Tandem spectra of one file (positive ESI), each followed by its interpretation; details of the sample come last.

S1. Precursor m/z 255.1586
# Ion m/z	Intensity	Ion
99.1185	3.25
175.1490	5.95	C13H19+ (loss of CH4O4)
184.0807	4.11
193.1556	4.33
195.1373	100.00	C12H19O2+ (loss of C2H4O2)
196.1440	12.88
199.1083	4.00
237.1461	7.90
255.1574	41.55	C14H23O4+ precursor
Assignment: Ion C14H23O4+, likely [M+H]+ of C14H22O4; structure open. This scan alone may not settle the call. Confidence 0.85. Observed at 3.4 min.

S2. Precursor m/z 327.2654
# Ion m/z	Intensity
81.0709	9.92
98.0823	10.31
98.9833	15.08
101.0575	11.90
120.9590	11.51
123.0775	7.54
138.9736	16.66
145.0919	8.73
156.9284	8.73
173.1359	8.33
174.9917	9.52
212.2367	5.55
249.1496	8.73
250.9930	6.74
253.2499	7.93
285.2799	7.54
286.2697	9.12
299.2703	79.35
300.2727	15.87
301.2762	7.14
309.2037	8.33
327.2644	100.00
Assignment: Ion formula probably C18H35N2O3+. This scan alone may not settle the call. Observed at 3.8 min.

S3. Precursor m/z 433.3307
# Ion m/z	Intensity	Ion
81.0698	5.50	C6H9+
145.1033	9.55
147.1123	16.99
159.1115	8.42
161.1338	18.77
195.9566	5.50
197.0203	5.50
212.1525	6.47
255.2134	28.81
271.2076	18.13
273.2218	100.00	C19H29O+ (loss of C8H16O3)
274.2237	13.59
355.2644	6.31	C24H35O2+ (loss of C3H10O2)
357.2711	7.12
358.2903	5.66
397.3133	8.90
403.1442	6.47
413.3000	9.39
415.3203	84.13	C27H43O3+ (loss of H2O)
416.3187	27.66
417.3172	7.60
433.3307	88.82	C27H45O4+ precursor
Assignment: Ion C27H45O4+, likely [M+H]+ of C27H44O4; structure open. Confidence 0.79. Observed at 4.9 min.
Chance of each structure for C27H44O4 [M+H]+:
CC1COC(C2(O)OC3CC4C5CCC6CC(O)CCC6(C)C5CCC4(C)C3C2C)C1, p=0.21
CC1COC2(OC3CC4C5CCC6CC(O)CCC6(C)C5CCC4(C)C3C2C)C1CO, p=0.08
CC1COC2(OC3CC4C5CCC6CC(O)CCC6(C)C5CCC4(C)C3C2C)C(O)C1, p=0.06
none of these, p=0.65

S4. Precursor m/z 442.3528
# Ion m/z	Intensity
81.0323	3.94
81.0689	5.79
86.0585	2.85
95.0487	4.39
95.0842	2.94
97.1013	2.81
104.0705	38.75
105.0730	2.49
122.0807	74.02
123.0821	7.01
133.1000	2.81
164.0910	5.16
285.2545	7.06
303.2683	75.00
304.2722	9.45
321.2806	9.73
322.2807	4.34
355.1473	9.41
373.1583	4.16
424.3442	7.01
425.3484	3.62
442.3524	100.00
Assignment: By mass alone: 122.0807 C4H12NO3+, 104.0705 C4H10NO2+. Observed at 4.5 min.

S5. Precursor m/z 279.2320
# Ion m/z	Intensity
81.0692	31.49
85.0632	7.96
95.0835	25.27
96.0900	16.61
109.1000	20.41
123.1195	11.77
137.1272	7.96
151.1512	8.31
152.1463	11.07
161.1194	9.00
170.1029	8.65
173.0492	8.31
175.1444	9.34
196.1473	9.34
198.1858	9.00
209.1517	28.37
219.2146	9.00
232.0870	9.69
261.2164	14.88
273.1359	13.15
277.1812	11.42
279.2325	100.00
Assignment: Composition C18H31O2+; not identified further. Observed at 4.6 min.

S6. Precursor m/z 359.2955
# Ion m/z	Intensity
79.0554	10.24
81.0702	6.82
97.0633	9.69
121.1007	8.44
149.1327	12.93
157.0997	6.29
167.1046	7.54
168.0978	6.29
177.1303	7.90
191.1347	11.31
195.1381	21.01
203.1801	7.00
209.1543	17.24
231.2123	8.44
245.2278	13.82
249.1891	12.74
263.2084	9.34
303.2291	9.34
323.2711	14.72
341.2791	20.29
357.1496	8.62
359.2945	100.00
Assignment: Composition C24H39O2+; not identified further. Observed at 5.1 min.

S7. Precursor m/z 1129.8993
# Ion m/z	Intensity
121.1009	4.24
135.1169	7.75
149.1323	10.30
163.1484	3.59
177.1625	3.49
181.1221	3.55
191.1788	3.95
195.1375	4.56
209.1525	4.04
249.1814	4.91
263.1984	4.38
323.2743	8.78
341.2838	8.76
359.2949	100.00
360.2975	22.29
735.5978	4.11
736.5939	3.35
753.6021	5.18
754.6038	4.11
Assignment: By mass alone: 149.1323 C11H17+, 135.1169 C10H15+. Observed at 5.2 min.

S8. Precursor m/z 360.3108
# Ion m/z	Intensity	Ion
97.1007	3.50
104.0693	3.50
148.0933	3.38
241.0991	3.63
258.0382	3.13
269.2254	3.25
282.2813	4.25
284.0422	3.25
294.2868	5.76
301.1829	3.75
306.2965	3.13
324.2983	4.63
335.1586	3.13
337.9878	3.38
342.3000	100.00	C20H40NO3+ (loss of H2O)
342.3705	5.38
342.4223	5.51
343.2100	3.38
343.3048	24.66
360.3159	12.89
Assignment: Ion C20H42NO4+, likely [M+H]+ of C20H41NO4; structure open. Confidence 0.78. Observed at 4.4 min.

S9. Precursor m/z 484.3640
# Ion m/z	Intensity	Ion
81.0317	2.26
95.0840	2.06
104.0698	17.08	C4H10NO2+
118.0889	1.99
122.0816	18.59	C4H12NO3+
131.0787	2.54
149.0990	2.88
149.1333	4.18	C11H17+
169.0882	1.99	C12H11N+•
243.2155	2.54
249.1107	2.19	C14H17O4+
257.2205	2.06
263.2351	3.50	C18H31O+
303.2622	8.58
321.2741	3.16
339.2672	3.50	C24H35O+ (loss of C3H15NO5)
448.3166	8.16	C27H44O5+•
453.1636	3.09
456.3340	2.06	C25H46NO6+ (loss of C2H4)
466.3474	4.80
481.2974	2.33
484.3640	100.00	C27H50NO6+ precursor
Assignment: Ion formula probably C27H50NO6+. Confidence 0.63. Observed at 4.9 min.

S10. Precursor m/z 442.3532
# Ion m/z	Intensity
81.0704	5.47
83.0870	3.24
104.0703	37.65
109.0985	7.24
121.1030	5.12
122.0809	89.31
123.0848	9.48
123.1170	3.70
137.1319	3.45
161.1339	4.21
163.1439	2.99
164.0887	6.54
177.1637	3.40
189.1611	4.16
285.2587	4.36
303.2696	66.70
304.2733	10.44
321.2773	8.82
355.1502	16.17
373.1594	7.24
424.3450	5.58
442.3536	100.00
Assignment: By mass alone: 122.0809 C4H12NO3+, 104.0703 C4H10NO2+, 81.0704 C6H9+. Observed at 4.5 min.

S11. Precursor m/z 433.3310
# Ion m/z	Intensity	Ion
105.0708	5.37	C8H9+
147.1168	9.16	C11H15+
161.1319	6.00	C12H17+
161.1494	6.32
197.0234	5.05
213.0824	4.00
230.8871	4.74
255.2133	16.85
256.2102	8.63
271.1971	4.74
273.2224	72.85	C19H29O+ (loss of C8H16O3)
274.2245	17.37
285.2566	6.11	C21H33+ (loss of C6H12O4)
357.2850	7.37
369.1672	4.10
397.3082	11.90	C27H41O2+ (loss of 2 H2O)
410.1850	4.32
414.3346	5.05
415.3210	56.01	C27H43O3+ (loss of H2O)
416.3275	17.69	C27H44O3+•
417.3291	4.42
433.3331	100.00	C27H45O4+ precursor
Assignment: Ion C27H45O4+, likely [M+H]+ of C27H44O4; structure open. Confidence 0.78. Observed at 5.0 min.
Chance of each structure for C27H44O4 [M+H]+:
CC1COC(C2(O)OC3CC4C5CCC6CC(O)CCC6(C)C5CCC4(C)C3C2C)C1, p=0.22
CC1COC2(OC3CC4C5CCC6CC(O)CCC6(C)C5CCC4(C)C3C2C)C(O)C1, p=0.06
CC1COC2(OC3CC4C5CCC6CC(O)CCC6(C)C5CCC4(C)C3C2C)C1CO, p=0.05
Barbourgenin, CC1C2C(CC3C4CCC5CC(O)CCC5(C)C4CCC32C)OC12CCC(CO)CO2, p=0.03
none of these, p=0.64

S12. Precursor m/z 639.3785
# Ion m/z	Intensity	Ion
181.1501	9.84
211.1264	25.24
218.1164	9.84	C13H16NO2+
225.1382	19.68	C15H17N2+
229.1241	9.51
231.1510	10.16
271.1411	16.06
283.1374	11.47
284.1495	12.13	C14H22NO5+
285.1611	31.81	C17H21N2O2+
286.1526	15.41	C13H22N2O5+•
300.8240	10.82
301.1630	18.03
329.1557	15.73	C14H23N3O6+•
343.1650	31.81	C19H23N2O4+
344.1715	82.62	C16H26NO7+
345.1799	21.64	C19H25N2O4+
382.2082	9.51
468.2530	76.71	C28H36O6+•
469.2472	23.94	C25H33N4O5+ (loss of C10H18O2)
593.3312	100.00	C33H45N4O6+ (loss of C2H6O)
594.3372	15.73
Assignment: Ion C35H51N4O7+, likely [M+H]+ of C35H50N4O7; structure open. Likely class: Tetrapyrroles and derivatives. This scan alone may not settle the call. Confidence 0.87. Observed at 3.1 min.

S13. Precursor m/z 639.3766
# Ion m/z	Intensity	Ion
85.0312	5.30
198.1108	6.99
211.1243	8.28
221.0664	4.27
270.1265	10.86	C20H16N+
271.1082	5.04	C15H15N2O3+
283.1462	4.53	C22H19+
285.1616	10.48	C22H21+
286.1653	5.30	C14H24NO5+
323.1918	6.34	C12H27N4O6+
343.1691	8.54	C24H23O2+
344.1745	20.18	C22H22N3O+
450.2303	5.04
468.2515	56.54	C26H34N3O5+ (loss of C9H17NO2)
469.2522	25.88
482.2103	4.92
484.2500	7.12
485.2462	4.27
593.3348	100.00	C33H45N4O6+ (loss of C2H6O)
594.3344	37.38
595.3445	4.92	C33H47N4O6+ (loss of C2H4O)
639.3761	14.23	C35H51N4O7+ precursor
Assignment: Ion C35H51N4O7+, likely [M+H]+ of C35H50N4O7; structure open. Likely class: Tetrapyrroles and derivatives. Confidence 0.86. Observed at 3.1 min.

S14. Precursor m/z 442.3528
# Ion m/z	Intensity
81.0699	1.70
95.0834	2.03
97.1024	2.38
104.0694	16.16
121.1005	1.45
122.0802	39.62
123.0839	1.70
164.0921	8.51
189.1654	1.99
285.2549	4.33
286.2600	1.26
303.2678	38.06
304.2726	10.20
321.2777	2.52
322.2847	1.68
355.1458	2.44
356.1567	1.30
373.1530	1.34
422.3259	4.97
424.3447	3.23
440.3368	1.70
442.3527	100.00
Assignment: By mass alone: 122.0802 C4H12NO3+, 104.0694 C4H10NO2+. Observed at 4.5 min.

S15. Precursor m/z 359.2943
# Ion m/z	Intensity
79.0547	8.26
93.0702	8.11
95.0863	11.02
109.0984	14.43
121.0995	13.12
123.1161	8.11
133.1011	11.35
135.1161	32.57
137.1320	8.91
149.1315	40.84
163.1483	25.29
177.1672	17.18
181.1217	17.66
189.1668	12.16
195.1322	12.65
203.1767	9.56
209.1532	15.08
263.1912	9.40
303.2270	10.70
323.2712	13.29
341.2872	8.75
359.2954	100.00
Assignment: Composition C24H39O2+; not identified further. Observed at 5.1 min.

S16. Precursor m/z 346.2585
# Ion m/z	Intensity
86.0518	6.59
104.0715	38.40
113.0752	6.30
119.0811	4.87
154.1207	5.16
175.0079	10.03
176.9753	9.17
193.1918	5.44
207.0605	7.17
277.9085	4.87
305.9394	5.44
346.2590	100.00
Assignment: By mass alone: 119.0811 C4H11N2O2+, 104.0715 C4H10NO2+. Observed at 3.3 min.

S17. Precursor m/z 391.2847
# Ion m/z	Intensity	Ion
121.1022	4.86	C9H13+
123.1179	4.29
131.0840	4.46
145.1000	16.72	C11H13+
147.1184	8.54
149.1305	6.05
171.1170	4.21	C13H15+
199.1492	6.13	C15H19+ (loss of C9H20O4)
201.1678	9.44
227.1821	5.03
245.1554	5.40
309.2580	76.03	C23H33+ (loss of CH6O4)
310.2603	15.30
319.2439	6.13	C24H31+ (loss of H8O4)
327.2719	5.60
337.2563	27.88
338.2594	7.65
355.2632	100.00	C24H35O2+ (loss of 2 H2O)
356.2659	25.02
373.2747	50.54	C24H37O3+ (loss of H2O)
374.2747	13.73
391.2886	5.56
Assignment: [M+H]+ of C24H38O4; best candidate, uncertain: 12-Ketolithocholic acid, CC(CCC(=O)O)C1CCC2C3CCC4CC(O)CCC4(C)C3CC(=O)C12C. Likely class: Steroids and steroid derivatives. Confidence 0.59. Observed at 3.9 min.
Chance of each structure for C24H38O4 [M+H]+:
12-Ketolithocholic acid, CC(CCC(=O)O)C1CCC2C3CCC4CC(O)CCC4(C)C3CC(=O)C12C, p=0.59
CC(CCC(=O)O)C1CCC2C3CCC4CCCCC4(C)C3C(=O)C(O)C12C, p=0.07
3beta-Hydroxy-11-oxo-5beta-cholan-24-oic Acid, CC(CCC(=O)O)C1CCC2C3CCC4CC(O)CCC4(C)C3C(=O)CC12C, p=0.04
3a,7k-chenodeoxy-cholic-acid, CC(CCC(=O)O)C1CCC2C3C(=O)CC4CC(O)CCC4(C)C3CCC12C, p=0.04
7beta-Hydroxy-12-oxo-5beta-cholan-24-oic Acid, CC(CCC(=O)O)C1CCC2C3C(O)CC4CCCCC4(C)C3CC(=O)C12C, p=0.04
none of these, p=0.22

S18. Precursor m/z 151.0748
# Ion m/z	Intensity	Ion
90.0473	3.81
91.0543	14.18	C7H7+ (loss of C2H4O2)
92.0617	4.32
92.9503	3.29
105.0695	4.50	C8H9+ (loss of CH2O2)
107.0852	100.00	C8H11+ (loss of CO2)
108.0922	11.42
111.9719	5.88
114.9579	3.98
119.0582	3.81
124.0507	3.46
125.1080	3.46
133.0532	3.29
133.9317	6.40
134.0681	5.19
140.0320	3.98
151.0757	79.74	C9H11O2+ precursor
Assignment: Ion C9H11O2+, likely [M+H]+ of C9H10O2; structure open. This scan alone may not settle the call. Confidence 0.92. Observed at 3.1 min.
Chance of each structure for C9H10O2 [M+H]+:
3,4-Dimethylbenzoic acid, Cc1ccc(C(=O)O)cc1C, p=0.09
3,5-dimethylbenzoic acid, Cc1cc(C)cc(C(=O)O)c1, p=0.05
none of these, p=0.86

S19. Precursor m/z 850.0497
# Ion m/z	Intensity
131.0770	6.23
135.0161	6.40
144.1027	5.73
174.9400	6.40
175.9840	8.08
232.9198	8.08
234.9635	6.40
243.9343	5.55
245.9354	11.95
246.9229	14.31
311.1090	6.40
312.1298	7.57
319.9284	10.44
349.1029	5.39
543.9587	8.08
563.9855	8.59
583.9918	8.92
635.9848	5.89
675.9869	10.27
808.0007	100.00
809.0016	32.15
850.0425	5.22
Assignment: Losses from the precursor: C3H6 to 808.0007. By mass alone: 144.1027 C7H14NO2+. Observed at 3.4 min.

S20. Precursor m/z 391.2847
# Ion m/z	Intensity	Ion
107.0869	8.48
121.0978	9.30
145.1012	15.87	C11H13+
147.1161	8.07	C11H15+
149.1400	7.66
199.1464	13.40
215.1784	16.42	C16H23+ (loss of C8H16O4)
245.1537	11.77	C16H21O2+ (loss of C8H18O2)
255.1673	7.39
309.2581	100.00	C23H33+ (loss of CH6O4)
310.2596	35.16
311.2614	9.58
319.2341	8.62
327.2570	8.34
337.2505	13.54	C24H33O+ (loss of 3 H2O)
338.2557	7.80
355.2639	93.99	C24H35O2+ (loss of 2 H2O)
356.2671	17.10
357.2733	7.39
373.2771	68.26
374.2848	12.85
391.2891	11.77
Assignment: Composition C24H39O4+; not identified further. Likely class: Steroids and steroid derivatives. This scan alone may not settle the call. Confidence 0.98. Observed at 3.9 min.
Chance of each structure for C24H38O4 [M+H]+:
12-Ketolithocholic acid, CC(CCC(=O)O)C1CCC2C3CCC4CC(O)CCC4(C)C3CC(=O)C12C, p=0.10
3beta-Hydroxy-11-oxo-5beta-cholan-24-oic Acid, CC(CCC(=O)O)C1CCC2C3CCC4CC(O)CCC4(C)C3C(=O)CC12C, p=0.06
3a,7k-chenodeoxy-cholic-acid, CC(CCC(=O)O)C1CCC2C3C(=O)CC4CC(O)CCC4(C)C3CCC12C, p=0.04
none of these, p=0.80

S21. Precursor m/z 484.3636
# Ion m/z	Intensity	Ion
79.0544	2.29	C6H7+
86.0600	2.54	C4H8NO+
104.0698	18.86	C4H10NO2+
110.0622	2.10
122.0812	12.06	C4H12NO3+
123.0812	2.91	C8H11O+
134.1026	1.79
139.0036	1.67
173.1350	1.86
237.1043	2.35
239.2556	1.61
303.2697	6.06	C21H35O+ (loss of C6H15NO5)
321.1606	1.61
321.2829	1.86
329.0751	1.67
353.1875	1.61
422.2094	2.60
445.1223	2.29
450.1600	1.86
466.3512	4.64	C27H48NO5+ (loss of H2O)
482.2365	1.79
484.3635	100.00	C27H50NO6+ precursor
Assignment: Ion formula probably C27H50NO6+. Confidence 0.79. Observed at 4.9 min.

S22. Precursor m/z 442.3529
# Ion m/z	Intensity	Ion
81.0654	4.44
87.0616	4.96
95.0844	11.11	C7H11+
104.0691	24.95
122.0808	23.24	C4H12NO3+
134.0778	7.01
138.9046	4.27
144.0584	9.74
146.0837	13.67
164.0916	100.00	C6H14NO4+
165.0936	7.35
173.1287	12.99
234.1871	4.27
285.2524	6.67
303.2694	15.55
355.1558	5.30
373.1593	6.67
412.3466	4.96
422.3326	9.23
424.3486	4.96
440.3369	7.86
442.3542	46.31	C25H48NO5+ precursor
Assignment: Ion formula probably C25H48NO5+. Confidence 0.57. Observed at 4.5 min.
